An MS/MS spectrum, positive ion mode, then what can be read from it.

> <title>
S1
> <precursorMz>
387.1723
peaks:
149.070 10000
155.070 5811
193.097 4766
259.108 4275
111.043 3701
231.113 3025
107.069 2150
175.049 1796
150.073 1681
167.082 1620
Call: Likely formula C17H26N2O8 ([M+H]+, ion C17H27N2O8+). A better scan would help confirm this. Elutes at 5.1 min.
Annotated peaks: 259.108 C14H15N2O3+ | 193.097 C10H13N2O2+ | 175.049 C9H7N2O2+ | 167.082 C8H11N2O2+ | 155.070 C8H11O3+ | 149.070 C8H9N2O+ | 111.043 C6H7O2+ | 107.069 C4H11O3+
Ranked candidates for C17H26N2O8 [M+H]+: Cc1ccc(NC(=O)OCCOCCO)cc1NC(=O)OCCOCCO (42%) | Cc1c(NC(=O)OCCOCCO)cccc1NC(=O)OCCOCCO (4%) | something else (54%)

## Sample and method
Organism or sample type: Photorhabdus or Xenorhabdus
Acquired on: impact
Study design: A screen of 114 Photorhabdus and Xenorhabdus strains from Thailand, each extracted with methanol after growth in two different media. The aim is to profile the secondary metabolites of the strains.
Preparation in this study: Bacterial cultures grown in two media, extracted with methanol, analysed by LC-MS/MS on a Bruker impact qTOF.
Extract: methanol
Method: Bruker impact qTOF LC-MS/MS
Material: bacterial culture extract
Project: PhotoXeno Thai screen
MassIVE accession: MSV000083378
